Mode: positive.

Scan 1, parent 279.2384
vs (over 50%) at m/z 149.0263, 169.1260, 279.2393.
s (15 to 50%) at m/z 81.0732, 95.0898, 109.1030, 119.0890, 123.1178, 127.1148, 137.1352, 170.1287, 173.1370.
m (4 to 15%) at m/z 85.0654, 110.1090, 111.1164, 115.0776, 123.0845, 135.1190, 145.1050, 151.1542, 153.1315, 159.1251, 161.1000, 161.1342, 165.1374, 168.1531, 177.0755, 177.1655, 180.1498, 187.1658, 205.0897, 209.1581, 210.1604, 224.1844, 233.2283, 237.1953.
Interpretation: By mass alone: 111.1164 C8H15+. Observed at 6.5 min.

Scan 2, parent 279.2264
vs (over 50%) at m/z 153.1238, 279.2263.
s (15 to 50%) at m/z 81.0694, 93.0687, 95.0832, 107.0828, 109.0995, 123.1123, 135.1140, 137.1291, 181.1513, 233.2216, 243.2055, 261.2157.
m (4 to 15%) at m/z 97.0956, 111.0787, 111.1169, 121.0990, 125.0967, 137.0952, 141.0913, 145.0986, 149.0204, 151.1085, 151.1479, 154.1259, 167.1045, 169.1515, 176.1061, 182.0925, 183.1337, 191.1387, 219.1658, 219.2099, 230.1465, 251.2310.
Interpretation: Precursor loses H2O to 261.2157, CO to 251.2310, 2 H2O to 243.2055, CH2O2 to 233.2216. Observed at 6.6 min.

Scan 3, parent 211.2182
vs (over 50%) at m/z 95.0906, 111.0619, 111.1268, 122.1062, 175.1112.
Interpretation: Ion formula probably C13H27N2+. Much of the strong signal is not assigned to this ion. Observed at 7.2 min.

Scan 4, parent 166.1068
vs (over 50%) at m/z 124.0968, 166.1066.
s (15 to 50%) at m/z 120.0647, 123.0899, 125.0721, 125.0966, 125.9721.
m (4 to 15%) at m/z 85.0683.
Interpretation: Precursor loses C2H2O to 124.0968, C2H6O to 120.0647. By mass alone: 120.0647 C4H10NO3+. Observed at 7.2 min.

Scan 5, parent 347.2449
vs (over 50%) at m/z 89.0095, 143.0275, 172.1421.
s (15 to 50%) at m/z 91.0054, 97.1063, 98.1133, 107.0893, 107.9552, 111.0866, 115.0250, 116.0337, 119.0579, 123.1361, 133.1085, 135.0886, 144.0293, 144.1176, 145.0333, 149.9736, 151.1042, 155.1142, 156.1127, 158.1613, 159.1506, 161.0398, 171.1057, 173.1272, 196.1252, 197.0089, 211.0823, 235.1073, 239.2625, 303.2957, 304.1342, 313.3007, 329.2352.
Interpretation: Precursor loses H2O to 329.2352. By mass alone: 159.1506 C8H19N2O+, 116.0337 C4H6NO3+. Observed at 7.3 min.

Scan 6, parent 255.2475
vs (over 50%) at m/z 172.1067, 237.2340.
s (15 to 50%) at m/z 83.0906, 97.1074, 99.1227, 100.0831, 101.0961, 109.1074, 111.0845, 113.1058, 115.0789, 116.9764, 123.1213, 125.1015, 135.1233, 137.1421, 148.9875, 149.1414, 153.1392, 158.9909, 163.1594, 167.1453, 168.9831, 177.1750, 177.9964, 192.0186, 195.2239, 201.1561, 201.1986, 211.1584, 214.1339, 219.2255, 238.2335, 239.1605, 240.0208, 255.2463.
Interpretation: Precursor loses 2 H2O to 219.2255. Observed at 7.4 min.

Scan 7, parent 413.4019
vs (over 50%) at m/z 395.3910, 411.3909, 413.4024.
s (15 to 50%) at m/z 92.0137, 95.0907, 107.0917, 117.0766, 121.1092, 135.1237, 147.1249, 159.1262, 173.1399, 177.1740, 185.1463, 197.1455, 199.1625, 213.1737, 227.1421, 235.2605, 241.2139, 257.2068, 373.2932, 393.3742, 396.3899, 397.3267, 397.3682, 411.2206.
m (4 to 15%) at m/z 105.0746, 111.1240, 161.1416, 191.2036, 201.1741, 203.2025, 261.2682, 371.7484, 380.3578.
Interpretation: Precursor loses H2O to 395.3910. By mass alone: 147.1249 C5H15N4O+. Observed at 7.5 min.

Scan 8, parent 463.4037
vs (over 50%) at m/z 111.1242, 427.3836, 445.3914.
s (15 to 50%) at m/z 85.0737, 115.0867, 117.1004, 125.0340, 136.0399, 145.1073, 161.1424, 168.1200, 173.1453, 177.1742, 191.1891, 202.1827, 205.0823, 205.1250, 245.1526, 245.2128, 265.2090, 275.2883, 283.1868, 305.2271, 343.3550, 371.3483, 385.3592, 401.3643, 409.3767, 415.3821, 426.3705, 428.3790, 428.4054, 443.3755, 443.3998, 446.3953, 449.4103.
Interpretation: Precursor loses H2O to 445.3914, HF to 443.3998, 2 H2O to 427.3836, C6H6 to 385.3592. By mass alone: 115.0867 C5H11N2O+. Observed at 7.7 min.

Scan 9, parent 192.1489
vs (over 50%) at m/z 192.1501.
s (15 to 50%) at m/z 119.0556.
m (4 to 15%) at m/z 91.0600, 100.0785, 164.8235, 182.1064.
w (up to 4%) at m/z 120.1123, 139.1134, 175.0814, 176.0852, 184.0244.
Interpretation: Not annotated. Observed at 7.8 min.

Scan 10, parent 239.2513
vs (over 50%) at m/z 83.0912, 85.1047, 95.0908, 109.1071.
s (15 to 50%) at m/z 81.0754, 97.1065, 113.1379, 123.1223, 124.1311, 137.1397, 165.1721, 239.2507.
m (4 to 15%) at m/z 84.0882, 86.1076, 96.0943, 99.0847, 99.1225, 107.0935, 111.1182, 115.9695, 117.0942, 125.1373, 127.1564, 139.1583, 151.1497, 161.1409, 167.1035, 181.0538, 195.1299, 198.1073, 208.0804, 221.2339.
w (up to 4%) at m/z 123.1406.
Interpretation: By mass alone: 151.1497 C11H19+, 111.1182 C8H15+. Observed at 7.8 min.

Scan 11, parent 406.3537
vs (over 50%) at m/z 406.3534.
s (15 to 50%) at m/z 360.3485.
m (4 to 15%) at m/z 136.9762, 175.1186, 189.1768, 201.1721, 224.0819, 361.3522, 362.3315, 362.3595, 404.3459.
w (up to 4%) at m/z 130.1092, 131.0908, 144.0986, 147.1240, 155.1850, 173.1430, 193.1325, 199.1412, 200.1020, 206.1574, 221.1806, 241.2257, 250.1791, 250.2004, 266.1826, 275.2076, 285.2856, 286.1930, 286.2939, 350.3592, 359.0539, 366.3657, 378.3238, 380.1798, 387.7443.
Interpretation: Precursor loses C2H4 to 378.3238, CH2O2 to 360.3485. By mass alone: 147.1240 C5H15N4O+. Observed at 7.9 min.

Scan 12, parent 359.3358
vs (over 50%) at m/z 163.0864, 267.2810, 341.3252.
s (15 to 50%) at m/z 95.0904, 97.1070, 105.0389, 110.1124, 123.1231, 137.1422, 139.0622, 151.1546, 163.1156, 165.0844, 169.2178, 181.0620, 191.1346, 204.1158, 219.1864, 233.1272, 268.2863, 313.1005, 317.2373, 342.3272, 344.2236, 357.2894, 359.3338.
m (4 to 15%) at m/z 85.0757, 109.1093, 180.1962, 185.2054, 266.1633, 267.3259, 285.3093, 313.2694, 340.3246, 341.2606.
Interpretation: Precursor loses H2O to 341.3252. By mass alone: 85.0757 C4H9N2+. Observed at 8.0 min.

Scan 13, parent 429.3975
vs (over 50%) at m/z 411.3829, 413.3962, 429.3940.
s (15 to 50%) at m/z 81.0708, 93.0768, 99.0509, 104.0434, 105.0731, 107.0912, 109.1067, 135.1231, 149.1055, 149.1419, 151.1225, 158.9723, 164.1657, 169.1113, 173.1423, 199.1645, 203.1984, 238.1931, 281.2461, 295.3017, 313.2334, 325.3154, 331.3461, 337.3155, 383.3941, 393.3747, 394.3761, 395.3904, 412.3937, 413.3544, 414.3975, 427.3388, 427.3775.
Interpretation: Precursor loses 2 H2O to 393.3747, CH2O2 to 383.3941. By mass alone: 81.0708 C6H9+. Observed at 8.2 min.

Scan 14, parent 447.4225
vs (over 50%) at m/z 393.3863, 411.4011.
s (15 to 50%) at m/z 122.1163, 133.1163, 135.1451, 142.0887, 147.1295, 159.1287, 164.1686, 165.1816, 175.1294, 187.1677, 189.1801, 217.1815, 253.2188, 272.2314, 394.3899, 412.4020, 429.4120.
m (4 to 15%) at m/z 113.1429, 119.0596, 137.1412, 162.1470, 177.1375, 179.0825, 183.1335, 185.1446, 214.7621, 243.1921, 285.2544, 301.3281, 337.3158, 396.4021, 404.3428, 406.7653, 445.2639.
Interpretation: Precursor loses H2O to 429.4120, 2 H2O to 411.4011. Observed at 8.9 min.

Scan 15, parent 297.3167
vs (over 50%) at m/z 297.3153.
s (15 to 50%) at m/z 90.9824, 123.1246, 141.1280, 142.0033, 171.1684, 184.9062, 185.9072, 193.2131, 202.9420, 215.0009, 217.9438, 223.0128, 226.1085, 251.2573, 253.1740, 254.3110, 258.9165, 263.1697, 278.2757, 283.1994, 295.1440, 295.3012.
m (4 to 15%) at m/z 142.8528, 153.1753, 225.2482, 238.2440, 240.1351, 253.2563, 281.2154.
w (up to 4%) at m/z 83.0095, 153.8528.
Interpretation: Precursor loses HNCO to 254.3110, C3H9N to 238.2440. Observed at 9.2 min.

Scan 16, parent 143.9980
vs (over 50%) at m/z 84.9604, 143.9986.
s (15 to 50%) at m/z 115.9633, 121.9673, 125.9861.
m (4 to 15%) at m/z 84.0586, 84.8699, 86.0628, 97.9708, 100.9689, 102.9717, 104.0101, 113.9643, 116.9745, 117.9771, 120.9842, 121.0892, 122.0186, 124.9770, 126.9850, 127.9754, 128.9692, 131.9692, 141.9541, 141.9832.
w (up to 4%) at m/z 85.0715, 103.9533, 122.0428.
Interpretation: Likely inorganic or metal-containing ion. This scan alone may not settle the call. Observed at 10.0 min.

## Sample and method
Listed for the study as a whole: Homo sapiens, environmental samples
MS platform: maXis
Preparation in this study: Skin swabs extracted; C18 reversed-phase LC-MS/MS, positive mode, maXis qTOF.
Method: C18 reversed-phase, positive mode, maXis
Material: DEET insect repellent
Title: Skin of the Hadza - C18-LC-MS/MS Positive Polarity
